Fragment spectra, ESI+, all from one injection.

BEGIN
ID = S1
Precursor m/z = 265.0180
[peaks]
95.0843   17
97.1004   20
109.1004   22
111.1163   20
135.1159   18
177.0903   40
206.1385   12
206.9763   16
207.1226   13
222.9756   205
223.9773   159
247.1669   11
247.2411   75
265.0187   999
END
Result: No formula scored well. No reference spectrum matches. Eluted at 1845 s.

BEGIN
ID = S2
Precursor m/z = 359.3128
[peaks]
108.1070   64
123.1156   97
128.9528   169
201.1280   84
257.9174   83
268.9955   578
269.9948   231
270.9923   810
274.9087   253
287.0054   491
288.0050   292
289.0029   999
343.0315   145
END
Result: Ion formula probably C21H43O4+. A better scan would help confirm this. Eluted at 1849 s.

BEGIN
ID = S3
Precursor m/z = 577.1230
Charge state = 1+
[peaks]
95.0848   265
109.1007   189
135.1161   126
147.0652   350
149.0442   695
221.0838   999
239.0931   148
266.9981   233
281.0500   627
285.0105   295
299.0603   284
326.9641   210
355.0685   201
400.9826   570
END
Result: By mass alone: 149.0442 C5H9O5+, 135.1161 C10H15+, 109.1007 C8H13+, 95.0848 C7H11+. No formula scored well. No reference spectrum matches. Eluted at 1861 s.

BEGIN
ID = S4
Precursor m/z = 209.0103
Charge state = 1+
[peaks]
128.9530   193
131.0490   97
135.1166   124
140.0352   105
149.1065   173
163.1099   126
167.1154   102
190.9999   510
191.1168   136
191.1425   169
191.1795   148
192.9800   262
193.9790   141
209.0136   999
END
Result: Precursor loses H2O to 190.9999. No formula scored well. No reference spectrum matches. Eluted at 1862 s.

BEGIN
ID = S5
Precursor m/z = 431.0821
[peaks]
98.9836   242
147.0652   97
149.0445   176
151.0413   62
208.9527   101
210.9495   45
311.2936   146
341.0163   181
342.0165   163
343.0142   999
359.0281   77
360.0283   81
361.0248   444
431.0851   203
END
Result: Likely metal adduct ion. Eluted at 1870 s.

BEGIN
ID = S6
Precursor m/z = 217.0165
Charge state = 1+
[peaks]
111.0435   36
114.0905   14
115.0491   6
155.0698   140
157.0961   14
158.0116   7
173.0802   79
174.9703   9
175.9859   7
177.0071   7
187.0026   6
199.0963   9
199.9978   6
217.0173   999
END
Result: By mass alone: 111.0435 C6H7O2+. No formula scored well. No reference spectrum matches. Eluted at 1874 s.

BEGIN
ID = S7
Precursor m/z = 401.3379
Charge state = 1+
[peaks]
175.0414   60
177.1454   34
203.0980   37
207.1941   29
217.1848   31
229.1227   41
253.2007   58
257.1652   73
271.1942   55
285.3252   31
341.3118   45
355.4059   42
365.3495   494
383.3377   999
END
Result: Ion formula probably C27H45O2+. A better scan would help confirm this. Much of the strong signal is not assigned to this ion. Eluted at 1877 s.

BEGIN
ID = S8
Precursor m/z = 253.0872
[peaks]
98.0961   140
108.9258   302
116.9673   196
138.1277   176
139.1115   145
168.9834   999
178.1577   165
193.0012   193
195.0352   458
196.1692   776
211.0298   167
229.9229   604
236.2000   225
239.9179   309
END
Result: By mass alone: 139.1115 C9H15O+. No formula scored well. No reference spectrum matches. Eluted at 1878 s.

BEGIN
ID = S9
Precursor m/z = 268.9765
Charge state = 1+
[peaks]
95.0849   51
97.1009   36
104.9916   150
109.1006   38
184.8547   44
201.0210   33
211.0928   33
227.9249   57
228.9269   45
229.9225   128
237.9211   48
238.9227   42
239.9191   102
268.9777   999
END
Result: No formula scored well. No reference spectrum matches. Eluted at 1884 s.

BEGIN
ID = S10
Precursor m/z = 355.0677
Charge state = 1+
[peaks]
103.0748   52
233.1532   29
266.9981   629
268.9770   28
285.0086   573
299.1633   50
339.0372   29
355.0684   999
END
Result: Likely siloxane background ion. Eluted at 1899 s.

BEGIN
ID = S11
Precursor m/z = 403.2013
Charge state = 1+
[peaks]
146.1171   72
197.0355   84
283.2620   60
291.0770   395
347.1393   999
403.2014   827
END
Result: Ion formula probably C23H32O4P+. Eluted at 1910 s.
Candidates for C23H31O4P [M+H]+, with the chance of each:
  Cc1cc2c(c(C(C)(C)C)c1)OP(=O)(O)Oc1c(cc(C)cc1C(C)(C)C)C2, p=0.27
  not listed, p=0.73
Assigned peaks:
  403.2014 C23H32O4P+ precursor
  347.1393 C19H24O4P+ (C4H8 lost)
  291.0770 C15H16O4P+
  197.0355 C9H10O3P+

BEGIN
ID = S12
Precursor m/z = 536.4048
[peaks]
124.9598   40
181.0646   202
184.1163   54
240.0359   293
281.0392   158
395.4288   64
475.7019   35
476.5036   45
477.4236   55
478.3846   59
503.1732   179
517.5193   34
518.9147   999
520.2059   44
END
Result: Composition C28H59NO6P+; not identified further. A better scan would help confirm this. Eluted at 1918 s.

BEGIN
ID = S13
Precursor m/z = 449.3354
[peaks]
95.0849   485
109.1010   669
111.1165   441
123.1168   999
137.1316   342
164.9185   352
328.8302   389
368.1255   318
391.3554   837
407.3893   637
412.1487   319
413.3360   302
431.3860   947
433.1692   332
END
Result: Ion formula probably C26H45N2O4+. A better scan would help confirm this. Eluted at 1924 s.

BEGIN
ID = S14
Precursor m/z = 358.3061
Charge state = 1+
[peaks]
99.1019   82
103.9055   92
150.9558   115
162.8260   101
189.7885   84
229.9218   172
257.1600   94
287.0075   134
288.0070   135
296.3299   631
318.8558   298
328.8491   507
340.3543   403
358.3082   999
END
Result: Composition C22H41NNaO+; not identified further. Another ion of the same compound would help confirm this. Eluted at 1929 s.

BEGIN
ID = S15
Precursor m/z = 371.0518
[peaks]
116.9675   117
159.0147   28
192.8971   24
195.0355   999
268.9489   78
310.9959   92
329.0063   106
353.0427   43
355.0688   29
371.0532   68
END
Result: Likely metal adduct ion. A better scan would help confirm this. Eluted at 1931 s.

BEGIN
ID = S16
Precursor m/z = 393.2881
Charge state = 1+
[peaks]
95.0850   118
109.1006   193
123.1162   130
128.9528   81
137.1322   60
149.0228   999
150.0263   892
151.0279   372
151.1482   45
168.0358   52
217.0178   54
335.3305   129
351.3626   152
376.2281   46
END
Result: By mass alone: 137.1322 C10H17+, 123.1162 C9H15+, 109.1006 C8H13+, 95.0850 C7H11+. No formula scored well. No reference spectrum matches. Eluted at 1952 s.

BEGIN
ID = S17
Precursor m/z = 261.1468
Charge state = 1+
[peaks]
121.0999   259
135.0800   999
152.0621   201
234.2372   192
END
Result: Ion formula probably C16H21O3+. Eluted at 1959 s.
Candidates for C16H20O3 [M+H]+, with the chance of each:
  COc1ccc(CC2(C)C(=O)CCCC2=O)cc1C, p=0.12
  not listed, p=0.88
Assigned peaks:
  135.0800 C9H11O+
  121.0999 C9H13+

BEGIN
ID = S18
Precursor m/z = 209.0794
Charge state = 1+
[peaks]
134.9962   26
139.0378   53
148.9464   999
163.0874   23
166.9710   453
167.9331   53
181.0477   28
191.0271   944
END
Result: Ion formula probably C11H13O4+. A better scan would help confirm this. Much of the strong signal is not assigned to this ion. Eluted at 1972 s.

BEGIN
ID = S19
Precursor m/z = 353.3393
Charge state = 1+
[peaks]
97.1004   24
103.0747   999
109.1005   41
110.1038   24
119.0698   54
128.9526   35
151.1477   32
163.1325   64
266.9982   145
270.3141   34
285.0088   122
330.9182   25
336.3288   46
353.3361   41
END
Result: Ion formula probably C23H45O2+. Eluted at 1990 s.
Candidates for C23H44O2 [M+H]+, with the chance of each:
  octadec-1-enyl 3-methylbutanoate, CCCCCCCCCCCCCCCCC=COC(=O)CC(C)C, p=0.14
  [(Z)-octadec-9-enyl] 3-methylbutanoate, CCCCCCCCC=CCCCCCCCCOC(=O)CC(C)C, p=0.06
  [(Z)-octadec-7-enyl] pentanoate, CCCCCCCCCCC=CCCCCCCOC(=O)CCCC, p=0.04
  octadec-6-enyl pentanoate, CCCCCCCCCCCC=CCCCCCOC(=O)CCCC, p=0.04
  [(Z)-octadec-9-enyl] pentanoate, CCCCCCCCC=CCCCCCCCCOC(=O)CCCC, p=0.03
  not listed, p=0.69
Assigned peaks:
  353.3361 C23H45O2+ precursor
  109.1005 C8H13+
  103.0747 C5H11O2+

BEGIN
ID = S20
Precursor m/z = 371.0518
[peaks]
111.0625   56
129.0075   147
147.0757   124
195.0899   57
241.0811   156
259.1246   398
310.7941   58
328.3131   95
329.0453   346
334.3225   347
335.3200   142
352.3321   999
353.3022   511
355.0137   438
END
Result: Likely metal adduct ion. A better scan would help confirm this. Eluted at 1998 s.

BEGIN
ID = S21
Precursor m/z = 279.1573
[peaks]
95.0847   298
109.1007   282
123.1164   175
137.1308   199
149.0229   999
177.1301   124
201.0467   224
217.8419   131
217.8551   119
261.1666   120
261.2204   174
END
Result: Likely formula C16H22O4 ([M+H]+, ion C16H23O4+). Class: Benzene and substituted derivatives. A better scan would help confirm this. Eluted at 1998 s.
Assigned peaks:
  149.0229 C8H5O3+
  123.1164 C9H15+
  109.1007 C8H13+
  95.0847 C7H11+

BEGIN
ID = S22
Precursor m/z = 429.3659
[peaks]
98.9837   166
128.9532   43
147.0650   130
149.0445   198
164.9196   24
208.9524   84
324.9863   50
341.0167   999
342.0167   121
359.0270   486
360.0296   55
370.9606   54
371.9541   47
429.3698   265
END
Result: Likely siloxane background ion. Eluted at 2014 s.

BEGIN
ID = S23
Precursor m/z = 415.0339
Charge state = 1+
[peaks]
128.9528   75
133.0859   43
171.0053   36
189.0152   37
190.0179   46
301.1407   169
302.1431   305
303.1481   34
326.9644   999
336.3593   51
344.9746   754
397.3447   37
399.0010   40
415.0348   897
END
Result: Likely inorganic or metal-containing ion. Eluted at 2032 s.

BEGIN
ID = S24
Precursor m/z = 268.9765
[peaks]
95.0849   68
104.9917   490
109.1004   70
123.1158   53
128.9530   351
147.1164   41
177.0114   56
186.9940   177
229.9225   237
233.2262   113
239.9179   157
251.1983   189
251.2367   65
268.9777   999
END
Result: No formula scored well. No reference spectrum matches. Eluted at 2035 s.

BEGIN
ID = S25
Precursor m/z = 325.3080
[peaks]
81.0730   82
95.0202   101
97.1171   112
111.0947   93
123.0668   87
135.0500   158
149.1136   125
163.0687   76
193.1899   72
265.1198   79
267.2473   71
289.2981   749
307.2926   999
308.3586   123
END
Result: Composition C21H41O2+; not identified further. A better scan would help confirm this. Eluted at 2042 s.

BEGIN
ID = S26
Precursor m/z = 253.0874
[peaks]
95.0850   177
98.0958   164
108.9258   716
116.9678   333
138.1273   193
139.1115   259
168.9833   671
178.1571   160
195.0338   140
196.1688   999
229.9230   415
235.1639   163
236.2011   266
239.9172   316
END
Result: By mass alone: 139.1115 C9H15O+, 95.0850 C7H11+. No formula scored well. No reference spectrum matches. Eluted at 2042 s.

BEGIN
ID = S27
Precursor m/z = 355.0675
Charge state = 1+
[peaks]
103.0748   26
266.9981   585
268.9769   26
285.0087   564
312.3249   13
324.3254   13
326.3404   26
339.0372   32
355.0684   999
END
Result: Likely siloxane background ion. Eluted at 2045 s.

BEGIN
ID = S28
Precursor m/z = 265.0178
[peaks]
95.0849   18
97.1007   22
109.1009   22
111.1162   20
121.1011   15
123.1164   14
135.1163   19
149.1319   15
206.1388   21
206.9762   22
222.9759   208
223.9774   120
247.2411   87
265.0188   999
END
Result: No formula scored well. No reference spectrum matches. Eluted at 2050 s.

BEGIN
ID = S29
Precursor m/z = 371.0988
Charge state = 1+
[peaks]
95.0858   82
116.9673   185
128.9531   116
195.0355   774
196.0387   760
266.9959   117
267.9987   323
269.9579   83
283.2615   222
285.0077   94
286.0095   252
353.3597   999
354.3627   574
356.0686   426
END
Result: Likely siloxane background ion. A better scan would help confirm this. Eluted at 2057 s.

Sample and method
Sample origin: Homo sapiens
Acquired on: LTQ Orbitrap Velos
Method: lipidomics, positive mode
Time: 0 hours
Treatment: MERS-CoV expressing RFP infection
Material: Calu-3 2B4 cells
Title: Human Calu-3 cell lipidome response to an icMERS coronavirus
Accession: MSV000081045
